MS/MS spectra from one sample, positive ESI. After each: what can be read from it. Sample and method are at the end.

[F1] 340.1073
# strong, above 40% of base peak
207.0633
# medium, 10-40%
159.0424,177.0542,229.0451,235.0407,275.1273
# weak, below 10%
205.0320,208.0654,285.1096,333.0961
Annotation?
No confident match or formula. Retention time: 4.9 min.

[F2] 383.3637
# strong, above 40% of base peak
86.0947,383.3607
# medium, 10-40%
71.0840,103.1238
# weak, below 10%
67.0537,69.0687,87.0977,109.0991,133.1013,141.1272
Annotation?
Low-mass fragments fit 69.0687 C5H9+, 67.0537 C5H7+. Retention time: 5.8 min.

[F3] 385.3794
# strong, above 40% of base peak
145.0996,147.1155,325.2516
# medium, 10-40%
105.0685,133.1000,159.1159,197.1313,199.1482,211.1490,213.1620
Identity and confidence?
Low-mass fragments fit 159.1159 C12H15+, 147.1155 C11H15+, 145.0996 C11H13+, 133.1000 C10H13+, 105.0685 C8H9+. Retention time: 5.7 min.

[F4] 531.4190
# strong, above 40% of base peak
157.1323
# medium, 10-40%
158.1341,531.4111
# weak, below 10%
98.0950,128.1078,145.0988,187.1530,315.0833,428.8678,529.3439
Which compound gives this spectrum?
Low-mass fragments fit 157.1323 C8H17N2O+, 98.0950 C6H12N+. Retention time: 5.2 min.

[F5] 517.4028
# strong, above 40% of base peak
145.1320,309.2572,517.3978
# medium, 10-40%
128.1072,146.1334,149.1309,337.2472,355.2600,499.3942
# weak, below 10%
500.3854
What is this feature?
Ion C31H53N2O4+, likely [M+H]+ of C31H52N2O4; structure open. Likely class: Steroids and steroid derivatives. Retention time: 5.3 min.
Possible structures for C31H52N2O4 [M+H]+ (probability): CC(=O)NCCCCCNC(=O)CCC(C)C1CCC2C3CCC4CC(O)CCC4(C)C3CC(=O)C12C (in silico), p=0.14; CC(=O)NCCCCCNC(=O)CCC(C)C1CCC2C3C(O)CC4CC(=O)CCC4(C)C3CCC12C (in silico), p=0.04; something else, p=0.82
Fragment ions: m/z 517.3978 precursor; m/z 355.2600 C24H35O2+; m/z 337.2472 C19H33N2O3+; m/z 149.1309 C11H17+; m/z 145.1320 C7H17N2O+

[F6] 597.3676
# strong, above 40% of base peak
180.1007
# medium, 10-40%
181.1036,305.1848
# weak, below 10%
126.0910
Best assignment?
Likely Stercobilinogen, CCC1C(=O)NC(Cc2[nH]c(Cc3[nH]c(CC4NC(=O)C(C)C4CC)c(C)c3CCC(=O)O)c(CCC(=O)O)c2C)C1C (C33H48N4O6, [M+H]+). Likely class: Tetrapyrroles and derivatives. Retention time: 5.4 min.
Possible structures for C33H48N4O6 [M+H]+ (probability): Stercobilinogen, CCC1C(=O)NC(Cc2[nH]c(Cc3[nH]c(CC4NC(=O)C(C)C4CC)c(C)c3CCC(=O)O)c(CCC(=O)O)c2C)C1C, p=0.72; something else, p=0.28
Fragment ions: m/z 305.1848 C17H25N2O3+; m/z 180.1007 C10H14NO2+

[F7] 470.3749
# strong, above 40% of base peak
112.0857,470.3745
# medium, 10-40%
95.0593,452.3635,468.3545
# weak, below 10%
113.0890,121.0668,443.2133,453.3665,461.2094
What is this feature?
Formula candidates: C29H48N3O2+, score 0.79. Top candidate: [M+H]+ of C29H47N3O2. Under C29H48N3O2+: peaks explained: 112.0857 C5H10N3+, 95.0593 C5H7N2+. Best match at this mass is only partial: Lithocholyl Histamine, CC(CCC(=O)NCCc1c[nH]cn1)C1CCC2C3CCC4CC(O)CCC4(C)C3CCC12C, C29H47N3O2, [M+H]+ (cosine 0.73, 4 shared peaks). Retention time: 5.3 min.

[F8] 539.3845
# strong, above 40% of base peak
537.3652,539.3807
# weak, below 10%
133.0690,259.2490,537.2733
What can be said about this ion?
Tentative composition C31H52N2NaO4+. This ion alone may not settle the call. Retention time: 5.3 min.

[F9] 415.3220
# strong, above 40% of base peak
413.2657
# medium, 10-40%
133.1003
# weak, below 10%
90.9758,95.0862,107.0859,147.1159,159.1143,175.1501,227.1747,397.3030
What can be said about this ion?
Low-mass fragments fit 147.1159 C11H15+, 133.1003 C10H13+. Retention time: 5.4 min.

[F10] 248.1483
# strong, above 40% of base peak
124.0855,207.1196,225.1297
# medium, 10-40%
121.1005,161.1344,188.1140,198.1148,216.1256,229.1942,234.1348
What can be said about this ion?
Low-mass fragments fit 124.0855 C6H10N3+. Retention time: 7.1 min.

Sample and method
Organism: Homo sapiens
Mass spectrometer: maXis
Preparation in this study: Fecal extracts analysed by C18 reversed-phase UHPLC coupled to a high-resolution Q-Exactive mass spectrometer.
Clinical group: Crohn's disease
Material: feces
Dataset: IBD Severity Part 2 Human Samples
Keywords: Human, IBD, Fecal, Serum
MassIVE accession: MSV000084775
